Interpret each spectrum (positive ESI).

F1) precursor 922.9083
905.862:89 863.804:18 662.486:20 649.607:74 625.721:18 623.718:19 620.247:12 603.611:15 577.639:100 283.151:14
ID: Tentative composition C59H120NO5+. This scan alone may not settle the call. Much of the strong signal is not assigned to this ion. Elutes at 4617 s.

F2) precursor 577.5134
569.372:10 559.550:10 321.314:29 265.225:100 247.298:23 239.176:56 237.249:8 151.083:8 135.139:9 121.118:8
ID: Tentative composition C37H69O4+. This scan alone may not settle the call. Elutes at 4575 s.

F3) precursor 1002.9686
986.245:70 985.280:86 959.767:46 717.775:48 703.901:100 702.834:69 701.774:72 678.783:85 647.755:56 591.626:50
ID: Tentative composition C65H128NO5+. This scan alone may not settle the call. Elutes at 4586 s.

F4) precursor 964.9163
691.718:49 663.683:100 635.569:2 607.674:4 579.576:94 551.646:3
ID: The ion is C61H122NO6+. This scan alone may not settle the call. Elutes at 4639 s.

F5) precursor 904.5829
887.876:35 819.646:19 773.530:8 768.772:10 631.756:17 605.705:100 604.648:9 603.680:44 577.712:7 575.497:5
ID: Tentative composition C47H87NO13P+. Much of the strong signal is not assigned to this ion. Elutes at 4623 s.

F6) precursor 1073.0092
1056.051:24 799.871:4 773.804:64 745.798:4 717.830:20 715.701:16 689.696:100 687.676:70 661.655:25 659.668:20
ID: Tentative composition C69H134NO6+. This scan alone may not settle the call. Elutes at 4602 s.
Annotated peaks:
- 659.668 C45H87O2+
- 773.804 C53H105O2+

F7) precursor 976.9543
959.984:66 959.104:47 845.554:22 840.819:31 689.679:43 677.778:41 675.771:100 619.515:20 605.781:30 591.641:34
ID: Tentative composition C63H126NO5+. Elutes at 4613 s.

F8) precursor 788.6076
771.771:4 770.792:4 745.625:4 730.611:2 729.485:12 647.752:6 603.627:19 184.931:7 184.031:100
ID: Tentative composition C44H87NO8P+. This scan alone may not settle the call. Elutes at 4620 s.

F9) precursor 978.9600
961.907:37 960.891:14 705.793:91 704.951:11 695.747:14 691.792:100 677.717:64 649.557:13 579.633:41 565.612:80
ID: Tentative composition C63H126NO5+. What was isolated is the M+2 isotope of that ion. Elutes at 4630 s.

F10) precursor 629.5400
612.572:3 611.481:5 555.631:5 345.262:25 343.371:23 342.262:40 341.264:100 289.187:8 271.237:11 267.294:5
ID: Formula candidates: C36H73N2O6+ (score 0.22, explains 63%). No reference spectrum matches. Elutes at 4642 s.

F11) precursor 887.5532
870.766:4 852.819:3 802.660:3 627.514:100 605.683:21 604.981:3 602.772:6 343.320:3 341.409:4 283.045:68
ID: Ion C45H85NaO13P+, likely [M+Na]+ of C45H85O13P; structure open. Likely class: Glycerophospholipids. This scan alone may not settle the call. Elutes at 4580 s.

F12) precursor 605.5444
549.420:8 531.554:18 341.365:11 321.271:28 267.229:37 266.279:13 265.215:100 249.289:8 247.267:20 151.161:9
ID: Tentative composition C39H73O4+. Elutes at 4584 s.
Annotated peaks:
- 265.215 C17H29O2+
- 267.229 C17H31O2+

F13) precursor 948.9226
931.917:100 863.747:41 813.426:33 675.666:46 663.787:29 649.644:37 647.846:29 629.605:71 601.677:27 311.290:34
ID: Tentative composition C61H122NO5+. Elutes at 4611 s.

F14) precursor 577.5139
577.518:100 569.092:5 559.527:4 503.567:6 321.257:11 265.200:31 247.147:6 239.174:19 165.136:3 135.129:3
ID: The ion is C37H69O4+. This scan alone may not settle the call. Elutes at 4640 s.

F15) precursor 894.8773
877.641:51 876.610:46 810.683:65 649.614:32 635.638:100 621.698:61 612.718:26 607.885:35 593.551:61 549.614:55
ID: Tentative composition C57H116NO5+. This scan alone may not settle the call. Elutes at 4599 s.

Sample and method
Species: Homo sapiens
MS platform: LTQ Orbitrap Velos
Preparation in this study: Lipids extracted from infected cells; LC-MS on LTQ Orbitrap Velos in positive ionization mode.
Study design: Lipidomics of human 2B4 cells mock-infected or infected with icSARS-CoV or the icSARS-CoV delta ORF6 mutant at MOI 5. Cells were harvested over a time course from 0 to 72 h post-infection, with replicates per group.
Run details: method: lipidomics, positive ionization, LTQ Orbitrap Velos; dose: MOI 5; time: 24 h post-infection; strain: 2B4; material: cells; treatment: mock infection
Study: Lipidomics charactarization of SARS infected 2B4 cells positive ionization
